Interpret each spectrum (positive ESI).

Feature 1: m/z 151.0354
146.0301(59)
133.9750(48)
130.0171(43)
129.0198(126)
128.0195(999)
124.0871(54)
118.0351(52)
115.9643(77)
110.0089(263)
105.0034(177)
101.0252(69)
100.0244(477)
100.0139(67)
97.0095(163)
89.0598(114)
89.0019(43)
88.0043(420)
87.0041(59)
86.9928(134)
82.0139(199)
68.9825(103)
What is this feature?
Reads as magnesium adduct ion (MgC5H7N2O2+). This scan alone may not settle the call. Elutes at 6.1 min.

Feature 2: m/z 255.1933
255.1930(999) "C13H28NaO3+ precursor"
239.1489(188)
212.7871(61)
195.1742(59) "C13H23O+ loss of H5NaO2"
133.0863(229)
123.0808(66)
120.9874(61)
95.0856(86) "C7H11+"
91.8889(120)
89.0598(360)
87.0441(161) "C4H7O2+"
83.0856(80) "C6H11+"
81.0700(66) "C6H9+"
69.0702(86) "C5H9+"
63.0175(52)
60.9998(48)
57.0704(52) "C4H9+"
55.0548(61) "C4H7+"
Identity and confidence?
Tentatively 2-(2-nonoxyethoxy)ethanol, CCCCCCCCCOCCOCCO (C13H28O3, [M+Na]+). Class: Organooxygen compounds. Another ion of the same compound would help confirm this. Elutes at 6.1 min.

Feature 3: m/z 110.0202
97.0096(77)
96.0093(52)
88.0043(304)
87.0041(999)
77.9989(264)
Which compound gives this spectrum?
Reads as magnesium adduct ion (MgC2H4N3O+). This scan alone may not settle the call. Elutes at 6.1 min.

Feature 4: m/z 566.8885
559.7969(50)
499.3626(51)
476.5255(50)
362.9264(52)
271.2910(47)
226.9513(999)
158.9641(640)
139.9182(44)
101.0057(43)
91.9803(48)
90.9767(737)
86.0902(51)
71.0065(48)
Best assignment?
Likely inorganic or metal-containing ion. Elutes at 6.1 min.

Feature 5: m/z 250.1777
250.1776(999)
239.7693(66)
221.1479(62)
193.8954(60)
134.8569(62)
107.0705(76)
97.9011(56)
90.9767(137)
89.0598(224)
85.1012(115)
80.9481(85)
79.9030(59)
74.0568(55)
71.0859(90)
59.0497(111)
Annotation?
Ion formula probably C13H25NNaO2+. This scan alone may not settle the call. Elutes at 6.1 min.

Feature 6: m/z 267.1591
267.1569(62) "C15H23O4+ precursor"
158.9641(86)
150.0633(111)
149.0599(999) "C9H9O2+"
125.1328(47) "C9H17+"
105.0336(321) "C7H5O+"
97.1014(47) "C7H13+"
90.9766(335)
89.0597(56)
83.0856(72) "C6H11+"
73.0287(53) "C3H5O2+"
57.0704(45) "C4H9+"
55.0548(46) "C4H7+"
Which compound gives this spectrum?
Tentatively 2-(2-butoxyethoxy)ethyl benzoate, CCCCOCCOCCOC(=O)c1ccccc1 (C15H22O4, [M+H]+). Class: Benzene and substituted derivatives. Elutes at 6.1 min.
Chance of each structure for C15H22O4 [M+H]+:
2-(2-butoxyethoxy)ethyl benzoate, CCCCOCCOCCOC(=O)c1ccccc1: 0.52
not listed: 0.48

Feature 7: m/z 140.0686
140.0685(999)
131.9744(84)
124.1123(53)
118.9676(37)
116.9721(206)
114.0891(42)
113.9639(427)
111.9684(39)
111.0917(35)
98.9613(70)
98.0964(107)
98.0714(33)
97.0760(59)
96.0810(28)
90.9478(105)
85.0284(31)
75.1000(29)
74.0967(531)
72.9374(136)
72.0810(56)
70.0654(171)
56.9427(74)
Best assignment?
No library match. No formula scored well. By mass alone: 98.0714 C4H8N3+, 72.0810 C4H10N+, 70.0654 C4H8N+. Possible markers: 70.0654 (proline immonium). Elutes at 6.1 min.

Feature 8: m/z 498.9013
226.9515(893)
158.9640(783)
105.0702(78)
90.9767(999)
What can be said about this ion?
Reads as salt cluster ion (C7H3O10F6Na6+). Elutes at 6.1 min.

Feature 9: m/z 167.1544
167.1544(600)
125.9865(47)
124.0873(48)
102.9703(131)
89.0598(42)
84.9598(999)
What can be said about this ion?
Ion formula probably C10H19N2+. The call may need more than this one scan. Much of the strong signal is not assigned to this ion. Elutes at 6.1 min.

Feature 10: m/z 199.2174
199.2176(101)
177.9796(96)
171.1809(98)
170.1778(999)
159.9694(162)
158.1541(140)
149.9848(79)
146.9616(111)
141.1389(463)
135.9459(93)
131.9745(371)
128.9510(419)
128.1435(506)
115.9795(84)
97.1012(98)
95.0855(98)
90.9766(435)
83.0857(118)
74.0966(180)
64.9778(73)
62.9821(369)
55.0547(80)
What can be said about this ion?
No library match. Ranked ion formulas (unconfirmed): C12H27N2+ (44% of fragment height). By mass alone: 141.1389 C8H17N2+, 128.1435 C8H18N+, 97.1012 C7H13+, 83.0857 C6H11+, 74.0966 C4H12N+, 55.0547 C4H7+. Elutes at 6.2 min.

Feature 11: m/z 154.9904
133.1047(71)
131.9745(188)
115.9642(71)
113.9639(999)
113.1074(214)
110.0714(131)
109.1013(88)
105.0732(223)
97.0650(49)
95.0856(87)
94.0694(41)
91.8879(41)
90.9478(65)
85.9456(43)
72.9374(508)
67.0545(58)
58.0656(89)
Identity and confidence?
Reads as iron adduct ion (FeC4H7N2O+). Elutes at 6.2 min.

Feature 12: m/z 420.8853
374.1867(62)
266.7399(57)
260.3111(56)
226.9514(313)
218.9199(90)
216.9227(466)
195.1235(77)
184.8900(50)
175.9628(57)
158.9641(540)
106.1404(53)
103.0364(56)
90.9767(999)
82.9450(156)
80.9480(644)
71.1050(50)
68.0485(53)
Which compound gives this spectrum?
Likely inorganic or metal-containing ion. Elutes at 6.2 min.

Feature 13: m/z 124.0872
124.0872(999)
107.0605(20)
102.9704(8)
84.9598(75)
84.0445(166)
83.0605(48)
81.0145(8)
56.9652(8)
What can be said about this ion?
Ion formula probably C6H10N3+. Elutes at 6.2 min.

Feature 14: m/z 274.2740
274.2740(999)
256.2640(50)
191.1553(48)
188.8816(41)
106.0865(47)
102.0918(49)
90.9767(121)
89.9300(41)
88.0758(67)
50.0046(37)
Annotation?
The ion is C16H36NO2+. Elutes at 6.2 min.

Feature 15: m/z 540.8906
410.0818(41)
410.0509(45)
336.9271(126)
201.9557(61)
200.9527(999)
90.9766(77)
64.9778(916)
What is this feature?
Likely inorganic or metal-containing ion. Elutes at 6.2 min.

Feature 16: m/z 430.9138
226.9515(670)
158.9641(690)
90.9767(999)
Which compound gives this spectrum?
Reads as salt cluster ion (C6H6O12Na7+). Elutes at 6.2 min.

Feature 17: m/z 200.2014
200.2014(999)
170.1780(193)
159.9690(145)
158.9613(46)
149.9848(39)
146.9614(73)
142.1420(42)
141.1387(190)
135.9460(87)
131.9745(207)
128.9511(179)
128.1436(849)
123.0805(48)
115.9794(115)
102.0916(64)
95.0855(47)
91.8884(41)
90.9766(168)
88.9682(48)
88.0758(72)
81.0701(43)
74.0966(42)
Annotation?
C12H26NO+; most likely C12H25NO as [M+H]+. No structure assigned. Elutes at 6.2 min.

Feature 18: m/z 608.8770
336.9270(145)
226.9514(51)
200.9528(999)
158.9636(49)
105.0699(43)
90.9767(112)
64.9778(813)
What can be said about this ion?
Likely inorganic or metal-containing ion. Elutes at 6.3 min.

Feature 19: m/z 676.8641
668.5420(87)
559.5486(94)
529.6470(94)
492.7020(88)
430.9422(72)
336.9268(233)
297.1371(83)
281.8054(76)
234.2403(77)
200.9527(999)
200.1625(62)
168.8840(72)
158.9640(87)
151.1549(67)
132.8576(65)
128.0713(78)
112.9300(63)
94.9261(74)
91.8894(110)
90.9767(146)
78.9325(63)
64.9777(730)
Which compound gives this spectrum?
Likely inorganic or metal-containing ion. Elutes at 6.3 min.

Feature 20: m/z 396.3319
379.3044(130) "C20H43O6+ loss of NH3"
342.7699(55)
295.9254(50)
263.1934(62)
260.2915(61)
239.1489(480) "C10H23O6+"
192.1945(47)
177.1122(66) "C8H17O4+"
133.0863(620) "C6H13O3+"
89.0597(999) "C4H9O2+"
85.1012(207) "C6H13+"
71.0858(181) "C5H11+"
57.0703(112) "C4H9+"
56.9065(45)
Annotation?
Tentatively 2-[2-[2-[2-(2-decoxyethoxy)ethoxy]ethoxy]ethoxy]ethanol, CCCCCCCCCCOCCOCCOCCOCCOCCO or a related isomer (C20H42O6, [M+NH4]+). Class: Organooxygen compounds. Elutes at 6.3 min.
Chance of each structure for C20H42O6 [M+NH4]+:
2-[2-[2-[2-(2-decoxyethoxy)ethoxy]ethoxy]ethoxy]ethanol, CCCCCCCCCCOCCOCCOCCOCCOCCO: 0.51
CCCCC(C)CCCCOCCOCCOCCOCCOCCO: 0.06
CCCCCCC(C)CCOCCOCCOCCOCCOCCO: 0.05
CC(C)CCCCCCCOCCOCCOCCOCCOCCO: 0.04
CCCCCC(C)CCCOCCOCCOCCOCCOCCO: 0.04
not listed: 0.30

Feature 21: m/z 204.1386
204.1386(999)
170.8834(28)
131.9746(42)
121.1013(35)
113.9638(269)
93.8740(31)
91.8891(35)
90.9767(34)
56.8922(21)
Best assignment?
Likely inorganic or metal-containing ion. This scan alone may not settle the call. Elutes at 6.4 min.

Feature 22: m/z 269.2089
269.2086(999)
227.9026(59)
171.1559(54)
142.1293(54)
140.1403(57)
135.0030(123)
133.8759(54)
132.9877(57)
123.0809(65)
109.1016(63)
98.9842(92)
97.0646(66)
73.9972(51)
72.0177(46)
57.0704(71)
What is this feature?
The ion is C14H30NaO3+. Another ion of the same compound would help confirm this. Elutes at 6.4 min.

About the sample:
Instrument: Q Exactive
Study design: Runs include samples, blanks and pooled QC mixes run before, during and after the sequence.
Data set: Laboratory UC Berkeley Metabolomics
Tags: metabolomics, LC/MS
